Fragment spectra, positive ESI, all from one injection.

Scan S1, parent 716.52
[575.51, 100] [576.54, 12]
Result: Tentative composition C39H75NO8P+. Retention 90.5 min. CE 35.

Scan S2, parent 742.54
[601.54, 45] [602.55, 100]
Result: A weak lead: PE 36:3, C41H76NO8P, [M+H]+. This scan alone may not settle the call. Retention 88.1 min. CE 35.

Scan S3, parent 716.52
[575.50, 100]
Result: Tentative composition C39H75NO8P+. Class: Glycerophospholipids. Retention 89.2 min. CE 35.

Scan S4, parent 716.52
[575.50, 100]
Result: Tentative composition C39H75NO8P+. This scan alone may not settle the call. Retention 90.9 min. CE 35.

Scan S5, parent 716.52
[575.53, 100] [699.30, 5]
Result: Tentative composition C39H75NO8P+. This scan alone may not settle the call. Retention 90.5 min. CE 35.

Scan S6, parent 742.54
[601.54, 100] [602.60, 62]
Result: Tentative composition C41H77NO8P+. This scan alone may not settle the call. Retention 89.8 min. CE 35.

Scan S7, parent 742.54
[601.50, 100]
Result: Tentative composition C41H77NO8P+. This scan alone may not settle the call. Retention 88.3 min. CE 35.

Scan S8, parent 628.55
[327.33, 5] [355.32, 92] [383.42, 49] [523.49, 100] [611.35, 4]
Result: The ion is C37H74NO6+. This scan alone may not settle the call. Retention 89.2 min. CE 35.

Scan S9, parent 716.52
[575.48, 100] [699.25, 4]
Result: Tentative composition C39H75NO8P+. This scan alone may not settle the call. Retention 90.4 min. CE 35.

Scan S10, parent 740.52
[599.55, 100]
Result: A weak lead: PE 34:1, C39H76NO8P, [M+Na]+. Another ion of the same compound would help confirm this. Retention 90.8 min. CE 35.

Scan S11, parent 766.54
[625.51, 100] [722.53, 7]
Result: Tentative composition C43H77NO8P+. Retention 89.7 min. CE 35.

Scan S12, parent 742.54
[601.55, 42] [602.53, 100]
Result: Tentative composition C41H77NO8P+. This scan alone may not settle the call. Retention 89.7 min. CE 35.

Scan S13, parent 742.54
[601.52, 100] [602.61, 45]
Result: Tentative composition C41H77NO8P+. Retention 88.1 min. CE 35.

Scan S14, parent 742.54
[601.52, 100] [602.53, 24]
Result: C41H77NO8P+; most likely C41H76NO8P as [M+H]+. No structure assigned. Retention 90.1 min. CE 35.

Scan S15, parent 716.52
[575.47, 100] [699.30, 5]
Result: Tentative composition C39H75NO8P+. This scan alone may not settle the call. Retention 90.1 min. CE 35.

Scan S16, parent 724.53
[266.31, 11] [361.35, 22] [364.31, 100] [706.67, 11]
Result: Tentative composition C41H75NO7P+. Another ion of the same compound would help confirm this. Retention 89.9 min. CE 35.

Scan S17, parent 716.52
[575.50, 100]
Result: Tentative composition C39H75NO8P+. This scan alone may not settle the call. Retention 90.9 min. CE 35.

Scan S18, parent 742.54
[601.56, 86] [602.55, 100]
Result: Tentative composition C41H77NO8P+. This scan alone may not settle the call. Retention 88.5 min. CE 35.

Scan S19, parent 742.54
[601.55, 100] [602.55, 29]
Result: Tentative composition C41H77NO8P+. This scan alone may not settle the call. Retention 89.7 min. CE 35.

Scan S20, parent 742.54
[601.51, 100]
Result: Tentative composition C41H77NO8P+. Retention 88.3 min. CE 35.

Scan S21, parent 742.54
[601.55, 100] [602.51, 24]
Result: The ion is C41H77NO8P+. This scan alone may not settle the call. Retention 90.2 min. CE 35.

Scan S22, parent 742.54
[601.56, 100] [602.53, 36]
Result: The ion is C41H77NO8P+. This scan alone may not settle the call. Retention 90.1 min. CE 35.

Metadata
Listed for the study as a whole: food metagenome, blank sample
Acquired on: LTQ-FT (Thermo Fisher Scientific)
Sample: food: Cheeses (processed); organism: food metagenome
Project: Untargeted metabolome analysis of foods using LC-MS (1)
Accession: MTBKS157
